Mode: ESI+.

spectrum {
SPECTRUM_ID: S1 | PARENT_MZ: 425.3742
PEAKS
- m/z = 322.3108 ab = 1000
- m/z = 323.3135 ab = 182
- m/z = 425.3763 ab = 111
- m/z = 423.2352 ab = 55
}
[M+H]+ of C25H48N2O3; a weak lead is CCCCCCCCC=CCCCCCCCC(=O)NCCC[N+](C)(C)CC(=O)[O-] or something close to it. Retention 4.5 min.
Peak formulas, by exact mass: 322.3108 C21H40NO+
Candidates for C25H48N2O3 [M+H]+, with the chance of each: CCCCCCCCC=CCCCCCCCC(=O)NCCC[N+](C)(C)CC(=O)[O-] 0.69 | not listed 0.31

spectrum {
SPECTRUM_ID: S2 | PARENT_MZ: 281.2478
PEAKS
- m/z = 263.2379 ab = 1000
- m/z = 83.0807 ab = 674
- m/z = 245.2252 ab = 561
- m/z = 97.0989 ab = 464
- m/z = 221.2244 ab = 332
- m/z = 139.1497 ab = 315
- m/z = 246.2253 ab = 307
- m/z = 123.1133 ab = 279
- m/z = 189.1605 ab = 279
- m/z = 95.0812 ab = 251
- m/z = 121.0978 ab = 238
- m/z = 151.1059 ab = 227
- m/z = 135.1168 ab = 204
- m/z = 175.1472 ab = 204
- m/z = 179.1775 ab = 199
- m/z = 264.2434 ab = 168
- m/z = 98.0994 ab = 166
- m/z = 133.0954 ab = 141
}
Composition C18H33O2+; not identified further. This scan alone may not settle the call. Much of the strong signal is not assigned to this ion. Retention 4.5 min.

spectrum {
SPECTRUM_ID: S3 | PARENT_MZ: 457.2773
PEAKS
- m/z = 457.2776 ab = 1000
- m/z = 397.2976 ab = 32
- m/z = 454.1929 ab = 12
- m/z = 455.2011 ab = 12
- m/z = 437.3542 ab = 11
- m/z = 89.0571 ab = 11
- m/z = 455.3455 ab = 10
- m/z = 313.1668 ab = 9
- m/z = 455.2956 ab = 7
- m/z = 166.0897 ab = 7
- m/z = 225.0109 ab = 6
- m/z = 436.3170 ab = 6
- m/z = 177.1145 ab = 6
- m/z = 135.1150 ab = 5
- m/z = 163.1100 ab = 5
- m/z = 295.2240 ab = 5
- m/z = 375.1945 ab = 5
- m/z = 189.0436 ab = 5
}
Best ion formula, uncertain: C22H42NaO8+. This ion alone may not settle the call. Retention 4.5 min.

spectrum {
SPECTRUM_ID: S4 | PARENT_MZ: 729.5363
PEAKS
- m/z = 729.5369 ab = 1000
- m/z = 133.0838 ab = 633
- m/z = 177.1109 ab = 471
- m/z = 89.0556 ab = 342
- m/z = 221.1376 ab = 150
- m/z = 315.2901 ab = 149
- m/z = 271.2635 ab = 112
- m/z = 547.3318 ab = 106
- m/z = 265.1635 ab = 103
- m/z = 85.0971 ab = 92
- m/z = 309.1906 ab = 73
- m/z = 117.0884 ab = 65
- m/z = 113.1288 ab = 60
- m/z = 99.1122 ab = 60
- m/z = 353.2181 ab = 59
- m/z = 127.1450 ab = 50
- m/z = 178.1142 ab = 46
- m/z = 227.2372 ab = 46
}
[M+H]+ of C37H76O13; a weak lead is CCCCCCCCCCCCCOCCOCCOCCOCCOCCOCCOCCOCCOCCOCCOCCOCCO or something close to it. Class: Organooxygen compounds. Retention 4.8 min.
Peak formulas, by exact mass: 133.0838 C6H13O3+ | 177.1109 C8H17O4+ | 221.1376 C10H21O5+ | 227.2372 C15H31O+ | 265.1635 C12H25O6+ | 271.2635 C17H35O2+ | 309.1906 C14H29O7+ | 315.2901 C19H39O3+ | 353.2181 C16H33O8+ | 547.3318 C24H51O13+ | 729.5369 C37H77O13+ (precursor)
Candidates for C37H76O13 [M+H]+, with the chance of each: CCCCCCCCCCCCCOCCOCCOCCOCCOCCOCCOCCOCCOCCOCCOCCOCCO 0.36 | CC(C)CCCCCCCCCCOCCOCCOCCOCCOCCOCCOCCOCCOCCOCCOCCOCCO 0.06 | CCCCCCC(CCCCC)COCCOCCOCCOCCOCCOCCOCCOCCOCCOCCOCCOCCO 0.05 | CCCCCCCC(CCCCC)OCCOCCOCCOCCOCCOCCOCCOCCOCCOCCOCCOCCO 0.04 | not listed 0.49

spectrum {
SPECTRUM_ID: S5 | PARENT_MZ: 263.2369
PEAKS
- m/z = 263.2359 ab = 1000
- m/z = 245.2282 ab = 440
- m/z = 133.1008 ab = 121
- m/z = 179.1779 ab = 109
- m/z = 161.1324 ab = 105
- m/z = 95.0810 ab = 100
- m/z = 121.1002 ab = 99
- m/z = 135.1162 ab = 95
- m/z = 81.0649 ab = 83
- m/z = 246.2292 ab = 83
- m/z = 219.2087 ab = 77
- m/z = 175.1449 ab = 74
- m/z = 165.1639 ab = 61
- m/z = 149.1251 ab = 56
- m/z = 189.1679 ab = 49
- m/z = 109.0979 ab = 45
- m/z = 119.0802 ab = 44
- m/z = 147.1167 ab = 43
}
Composition C18H31O+; not identified further. Retention 4.5 min.

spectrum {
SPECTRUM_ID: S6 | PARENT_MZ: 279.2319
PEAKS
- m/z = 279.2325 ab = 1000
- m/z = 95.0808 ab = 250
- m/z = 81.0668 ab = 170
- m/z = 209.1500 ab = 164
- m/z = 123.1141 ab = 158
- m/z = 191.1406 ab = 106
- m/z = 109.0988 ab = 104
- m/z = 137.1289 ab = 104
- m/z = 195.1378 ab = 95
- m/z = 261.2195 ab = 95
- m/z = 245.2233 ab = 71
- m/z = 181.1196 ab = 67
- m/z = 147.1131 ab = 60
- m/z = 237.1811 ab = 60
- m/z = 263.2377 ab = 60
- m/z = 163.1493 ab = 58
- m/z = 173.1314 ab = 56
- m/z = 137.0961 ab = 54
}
Composition C18H31O2+; not identified further. Retention 4.5 min.

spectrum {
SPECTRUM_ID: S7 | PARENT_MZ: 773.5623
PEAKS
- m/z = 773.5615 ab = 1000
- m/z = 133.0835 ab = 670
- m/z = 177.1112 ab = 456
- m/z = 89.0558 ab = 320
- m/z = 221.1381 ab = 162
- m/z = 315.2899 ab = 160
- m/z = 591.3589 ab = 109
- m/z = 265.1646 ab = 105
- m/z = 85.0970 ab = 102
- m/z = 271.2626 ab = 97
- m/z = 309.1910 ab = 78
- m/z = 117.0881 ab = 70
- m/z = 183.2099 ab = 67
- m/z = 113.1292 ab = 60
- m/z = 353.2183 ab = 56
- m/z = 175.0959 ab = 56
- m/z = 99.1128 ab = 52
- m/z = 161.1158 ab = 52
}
Best ion formula, uncertain: C39H81O14+. This scan alone may not settle the call. Retention 4.8 min.
Peak formulas, by exact mass: 133.0835 C6H13O3+ | 161.1158 C8H17O3+ | 175.0959 C8H15O4+ | 177.1112 C8H17O4+ | 183.2099 C13H27+ | 221.1381 C10H21O5+ | 265.1646 C12H25O6+ | 271.2626 C17H35O2+ | 309.1910 C14H29O7+ | 315.2899 C19H39O3+ | 353.2183 C16H33O8+ | 591.3589 C26H55O14+ | 773.5615 C39H81O14+ (precursor)
Candidates for C39H80O14 [M+H]+, with the chance of each: CCCCCCCCCCCCCOCCOCCOCCOCCOCCOCCOCCOCCOCCOCCOCCOCCOCCO 0.30 | not listed 0.70

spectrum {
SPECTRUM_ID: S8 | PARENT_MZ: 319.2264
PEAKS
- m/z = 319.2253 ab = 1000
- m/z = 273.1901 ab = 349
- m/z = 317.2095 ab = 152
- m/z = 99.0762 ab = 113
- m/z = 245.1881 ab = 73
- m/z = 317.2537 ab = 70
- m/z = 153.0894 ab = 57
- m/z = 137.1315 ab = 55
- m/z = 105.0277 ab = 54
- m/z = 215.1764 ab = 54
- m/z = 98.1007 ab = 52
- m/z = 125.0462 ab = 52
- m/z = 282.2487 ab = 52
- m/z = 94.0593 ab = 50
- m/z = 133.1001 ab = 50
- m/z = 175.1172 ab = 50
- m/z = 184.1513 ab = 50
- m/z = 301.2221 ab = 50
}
Best ion formula, uncertain: C20H31O3+. This scan alone may not settle the call. Retention 4.4 min.

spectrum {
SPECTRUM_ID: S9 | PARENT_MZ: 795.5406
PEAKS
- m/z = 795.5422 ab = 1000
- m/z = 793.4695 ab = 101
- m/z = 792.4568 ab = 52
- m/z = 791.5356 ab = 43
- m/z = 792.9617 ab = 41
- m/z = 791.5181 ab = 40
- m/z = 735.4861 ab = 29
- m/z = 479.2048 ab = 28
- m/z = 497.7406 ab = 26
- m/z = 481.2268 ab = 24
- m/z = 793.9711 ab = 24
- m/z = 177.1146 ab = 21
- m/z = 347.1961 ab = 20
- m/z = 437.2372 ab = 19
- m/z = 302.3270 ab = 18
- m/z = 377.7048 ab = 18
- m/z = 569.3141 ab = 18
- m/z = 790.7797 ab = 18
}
Best ion formula, uncertain: C39H80NaO14+. This ion alone may not settle the call. Retention 4.5 min.

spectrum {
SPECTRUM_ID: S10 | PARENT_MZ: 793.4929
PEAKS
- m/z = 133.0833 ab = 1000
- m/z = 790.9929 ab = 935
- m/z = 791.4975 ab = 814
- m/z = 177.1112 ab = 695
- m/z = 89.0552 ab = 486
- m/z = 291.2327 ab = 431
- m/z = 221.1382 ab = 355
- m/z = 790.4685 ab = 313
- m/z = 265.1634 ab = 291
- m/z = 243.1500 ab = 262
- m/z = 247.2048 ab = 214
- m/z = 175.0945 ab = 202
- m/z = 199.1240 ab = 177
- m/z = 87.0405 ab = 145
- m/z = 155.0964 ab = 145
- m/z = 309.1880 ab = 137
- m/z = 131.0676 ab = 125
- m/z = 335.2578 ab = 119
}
Formula: undetermined. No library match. Retention 4.6 min.

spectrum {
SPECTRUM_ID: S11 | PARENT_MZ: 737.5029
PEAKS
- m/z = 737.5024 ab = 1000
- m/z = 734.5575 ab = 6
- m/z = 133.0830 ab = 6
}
Best ion formula, uncertain: C36H74NaO13+. This scan alone may not settle the call. Retention 4.7 min.

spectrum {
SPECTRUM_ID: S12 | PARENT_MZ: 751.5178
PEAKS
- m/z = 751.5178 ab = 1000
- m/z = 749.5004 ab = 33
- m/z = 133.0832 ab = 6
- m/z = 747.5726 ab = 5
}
Composition C37H76NaO13+; not identified further. This ion alone may not settle the call. Retention 4.8 min.

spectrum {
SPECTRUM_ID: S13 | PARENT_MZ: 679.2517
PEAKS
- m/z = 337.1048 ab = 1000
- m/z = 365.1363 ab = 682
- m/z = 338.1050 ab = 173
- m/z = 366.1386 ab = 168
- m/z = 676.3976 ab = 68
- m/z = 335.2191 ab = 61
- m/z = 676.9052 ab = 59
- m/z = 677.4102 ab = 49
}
Best ion formula, uncertain: C38H40NaO10+. This ion alone may not settle the call. Retention 4.5 min.

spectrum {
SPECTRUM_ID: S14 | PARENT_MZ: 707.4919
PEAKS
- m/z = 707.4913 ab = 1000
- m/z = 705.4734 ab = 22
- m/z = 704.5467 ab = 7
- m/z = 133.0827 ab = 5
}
Composition C35H72NaO12+; not identified further. This ion alone may not settle the call. Retention 4.8 min.

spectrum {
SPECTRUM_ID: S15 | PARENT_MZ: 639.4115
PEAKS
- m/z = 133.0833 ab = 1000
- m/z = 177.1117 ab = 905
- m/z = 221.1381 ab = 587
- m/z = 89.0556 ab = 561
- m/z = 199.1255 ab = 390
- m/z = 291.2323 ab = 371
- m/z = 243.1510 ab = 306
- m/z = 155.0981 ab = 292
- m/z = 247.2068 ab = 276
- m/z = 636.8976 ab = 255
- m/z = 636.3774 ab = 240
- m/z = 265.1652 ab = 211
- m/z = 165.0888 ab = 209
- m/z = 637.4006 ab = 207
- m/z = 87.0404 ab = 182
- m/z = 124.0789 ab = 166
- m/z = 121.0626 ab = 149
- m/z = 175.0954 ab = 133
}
Formula: undetermined. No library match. Retention 4.6 min.

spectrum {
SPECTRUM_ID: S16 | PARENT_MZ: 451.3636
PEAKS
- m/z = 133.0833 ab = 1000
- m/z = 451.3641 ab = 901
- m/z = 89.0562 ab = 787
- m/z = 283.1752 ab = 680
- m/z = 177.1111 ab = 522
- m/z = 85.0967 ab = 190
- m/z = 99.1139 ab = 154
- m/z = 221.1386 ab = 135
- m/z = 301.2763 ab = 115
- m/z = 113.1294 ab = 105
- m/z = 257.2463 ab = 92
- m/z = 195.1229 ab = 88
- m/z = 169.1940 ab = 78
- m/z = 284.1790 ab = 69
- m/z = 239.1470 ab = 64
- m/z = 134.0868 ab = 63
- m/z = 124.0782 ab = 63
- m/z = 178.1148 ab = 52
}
Best ion formula, uncertain: C24H51O7+. The call may need more than this one scan. Retention 4.7 min.
Peak formulas, by exact mass: 169.1940 C12H25+ | 195.1229 C8H19O5+ | 239.1470 C10H23O6+ | 257.2463 C16H33O2+ | 283.1752 C12H27O7+ | 451.3641 C24H51O7+ (precursor)
Candidates for C24H50O7 [M+H]+, with the chance of each: Hexaethylene glycol monododecyl ether, CCCCCCCCCCCCOCCOCCOCCOCCOCCOCCO 0.29 | not listed 0.71

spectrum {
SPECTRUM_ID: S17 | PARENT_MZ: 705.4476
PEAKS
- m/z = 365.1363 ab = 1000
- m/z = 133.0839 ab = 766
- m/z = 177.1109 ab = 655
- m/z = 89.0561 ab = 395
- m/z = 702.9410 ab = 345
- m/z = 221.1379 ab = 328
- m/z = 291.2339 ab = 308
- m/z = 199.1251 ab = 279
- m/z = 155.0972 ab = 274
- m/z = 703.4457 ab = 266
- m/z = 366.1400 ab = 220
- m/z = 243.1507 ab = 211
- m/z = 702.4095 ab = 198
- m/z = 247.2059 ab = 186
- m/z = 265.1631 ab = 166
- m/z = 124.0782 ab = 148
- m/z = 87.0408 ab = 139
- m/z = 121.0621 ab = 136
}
Best ion formula, uncertain: C36H65O13+. Retention 4.6 min.
Peak formulas, by exact mass: 133.0839 C6H13O3+ | 177.1109 C8H17O4+ | 221.1379 C10H21O5+ | 247.2059 C17H27O+ | 265.1631 C12H25O6+ | 365.1363 C22H21O5+
Candidates for C36H64O13 [M+H]+, with the chance of each: CC(C)(C)CC(C)(C)c1ccc(OCCOCCOCCOCCOCCOCCOCCOCCOCCOCCOCC(=O)O)cc1 0.10 | CCCCCCCCCc1ccc(OCCOCCOCCOCCOCCOCCOCCOCCOCCOCCOC(=O)O)cc1 (in silico) 0.08 | not listed 0.82

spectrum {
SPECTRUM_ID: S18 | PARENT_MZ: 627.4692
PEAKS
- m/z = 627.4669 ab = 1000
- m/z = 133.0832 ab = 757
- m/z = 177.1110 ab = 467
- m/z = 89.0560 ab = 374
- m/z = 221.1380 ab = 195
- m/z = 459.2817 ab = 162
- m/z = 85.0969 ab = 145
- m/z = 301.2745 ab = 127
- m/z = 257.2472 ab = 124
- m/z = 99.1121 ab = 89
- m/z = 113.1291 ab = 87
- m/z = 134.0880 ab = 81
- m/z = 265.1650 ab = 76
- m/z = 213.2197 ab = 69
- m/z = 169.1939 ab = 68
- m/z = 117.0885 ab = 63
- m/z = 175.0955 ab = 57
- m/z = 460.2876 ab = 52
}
Best ion formula, uncertain: C32H67O11+. This scan alone may not settle the call. Retention 4.7 min.

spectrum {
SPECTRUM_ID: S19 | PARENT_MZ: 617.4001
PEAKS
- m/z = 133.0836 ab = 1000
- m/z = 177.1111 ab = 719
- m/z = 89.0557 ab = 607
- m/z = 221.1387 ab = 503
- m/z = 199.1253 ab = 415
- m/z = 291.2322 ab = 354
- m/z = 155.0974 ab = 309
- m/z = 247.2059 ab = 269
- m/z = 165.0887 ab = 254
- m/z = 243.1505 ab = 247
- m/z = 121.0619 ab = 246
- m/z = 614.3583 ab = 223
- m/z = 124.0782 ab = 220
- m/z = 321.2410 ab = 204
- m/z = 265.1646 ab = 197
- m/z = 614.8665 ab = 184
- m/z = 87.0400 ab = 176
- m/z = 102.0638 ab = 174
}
Small ions: 102.0638 C3H8N3O+. Formula: undetermined. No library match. Retention 4.6 min.

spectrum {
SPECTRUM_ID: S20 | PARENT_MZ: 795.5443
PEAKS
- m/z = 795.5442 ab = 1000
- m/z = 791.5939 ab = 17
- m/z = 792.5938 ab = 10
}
Best ion formula, uncertain: C39H80NaO14+. This ion alone may not settle the call. Retention 4.8 min.

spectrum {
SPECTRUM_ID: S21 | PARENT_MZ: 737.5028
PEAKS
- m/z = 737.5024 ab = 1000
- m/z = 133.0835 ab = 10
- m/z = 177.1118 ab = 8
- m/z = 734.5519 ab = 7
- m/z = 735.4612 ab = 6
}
Likely CCCCCCCCCCCCOCCOCCOCCOCCOCCOCCOCCOCCOCCOCCOCCOCCO or a close isomer (C36H74O13, [M+Na]+). Retention 4.7 min.
Peak formulas, by exact mass: 133.0835 C6H13O3+ | 177.1118 C8H17O4+ | 737.5024 C36H74NaO13+ (precursor)
Candidates for C36H74O13 [M+Na]+, with the chance of each: CCCCCCCCCCCCOCCOCCOCCOCCOCCOCCOCCOCCOCCOCCOCCOCCO 0.70 | not listed 0.30

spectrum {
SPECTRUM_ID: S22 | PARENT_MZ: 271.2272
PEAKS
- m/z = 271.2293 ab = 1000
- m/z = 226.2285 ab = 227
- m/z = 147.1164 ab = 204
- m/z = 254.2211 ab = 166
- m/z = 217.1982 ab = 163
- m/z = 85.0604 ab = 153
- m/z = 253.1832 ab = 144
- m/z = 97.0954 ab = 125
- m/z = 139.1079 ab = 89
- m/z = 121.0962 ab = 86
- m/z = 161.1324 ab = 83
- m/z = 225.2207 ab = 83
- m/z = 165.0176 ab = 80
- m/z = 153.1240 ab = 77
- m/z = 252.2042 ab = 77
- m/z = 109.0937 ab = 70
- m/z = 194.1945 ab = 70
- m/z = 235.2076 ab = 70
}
Neutral losses: CH2O2 to 225.2207. Formula: undetermined. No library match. Retention 4.5 min.

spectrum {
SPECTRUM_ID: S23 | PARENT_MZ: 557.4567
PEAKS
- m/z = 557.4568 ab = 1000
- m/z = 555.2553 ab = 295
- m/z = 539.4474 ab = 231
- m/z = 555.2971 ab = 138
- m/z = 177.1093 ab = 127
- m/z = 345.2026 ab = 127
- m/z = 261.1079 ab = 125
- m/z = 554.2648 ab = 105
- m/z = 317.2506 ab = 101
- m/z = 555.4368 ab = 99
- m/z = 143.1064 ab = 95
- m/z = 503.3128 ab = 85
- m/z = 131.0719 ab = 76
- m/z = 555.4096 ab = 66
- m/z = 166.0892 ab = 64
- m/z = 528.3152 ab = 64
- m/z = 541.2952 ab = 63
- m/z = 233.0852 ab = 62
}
Best ion formula, uncertain: C36H61O4+. This scan alone may not settle the call. Retention 4.5 min.

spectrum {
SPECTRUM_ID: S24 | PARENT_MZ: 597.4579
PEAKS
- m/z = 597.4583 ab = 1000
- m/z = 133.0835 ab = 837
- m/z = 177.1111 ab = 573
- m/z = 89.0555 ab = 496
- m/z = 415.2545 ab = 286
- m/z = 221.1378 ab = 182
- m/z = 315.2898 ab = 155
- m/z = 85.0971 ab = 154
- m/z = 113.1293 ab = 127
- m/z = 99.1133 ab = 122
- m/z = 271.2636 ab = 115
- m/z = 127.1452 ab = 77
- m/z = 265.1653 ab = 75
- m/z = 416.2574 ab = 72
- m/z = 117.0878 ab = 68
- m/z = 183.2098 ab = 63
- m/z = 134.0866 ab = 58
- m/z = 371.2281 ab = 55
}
C31H65O10+; most likely C31H64O10 as [M+H]+. No structure assigned. Class: Organooxygen compounds. Retention 4.8 min.
Peak formulas, by exact mass: 133.0835 C6H13O3+ | 177.1111 C8H17O4+ | 183.2098 C13H27+ | 221.1378 C10H21O5+ | 265.1653 C12H25O6+ | 271.2636 C17H35O2+ | 315.2898 C19H39O3+ | 371.2281 C16H35O9+ | 415.2545 C18H39O10+ | 597.4583 C31H65O10+ (precursor)
Candidates for C31H64O10 [M+H]+, with the chance of each: CCCCCCCCCCCCCOCCOCCOCCOCCOCCOCCOCCOCCOCCO 0.32 | CC(C)CCCCCCCCCCOCCOCCOCCOCCOCCOCCOCCOCCOCCO 0.05 | CCCCCCCCCCC(C)COCCOCCOCCOCCOCCOCCOCCOCCOCCO 0.04 | not listed 0.59

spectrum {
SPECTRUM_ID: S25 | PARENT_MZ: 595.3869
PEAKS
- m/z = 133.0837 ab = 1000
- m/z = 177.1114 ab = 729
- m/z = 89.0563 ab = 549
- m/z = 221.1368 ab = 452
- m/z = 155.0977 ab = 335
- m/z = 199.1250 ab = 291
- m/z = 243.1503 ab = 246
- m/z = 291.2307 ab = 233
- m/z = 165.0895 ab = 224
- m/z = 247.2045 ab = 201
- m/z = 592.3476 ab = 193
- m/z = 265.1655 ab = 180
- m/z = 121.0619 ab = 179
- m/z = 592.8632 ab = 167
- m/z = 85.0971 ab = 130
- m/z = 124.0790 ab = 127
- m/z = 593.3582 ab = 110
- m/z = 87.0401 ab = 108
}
Best ion formula, uncertain: C31H56NaO9+. This scan alone may not settle the call. Retention 4.7 min.
Peak formulas, by exact mass: 121.0619 C6H10NaO+ | 165.0895 C10H13O2+ | 247.2045 C17H27O+ | 265.1655 C12H25O6+ | 291.2307 C19H31O2+
Candidates for C31H56O9 [M+Na]+, with the chance of each: CCCCCCCCCc1ccc(OCCOCCOCCOCCOCCOCCOCCOCCO)cc1 0.19 | CCCCCCC(C)(C)c1ccc(OCCOCCOCCOCCOCCOCCOCCOCCO)cc1 0.11 | not listed 0.70

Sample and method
Source: Homo sapiens
Acquired on: maXis
Run details: material: skin; clinical group: healthy
Project: DrugMetabolism
Keywords: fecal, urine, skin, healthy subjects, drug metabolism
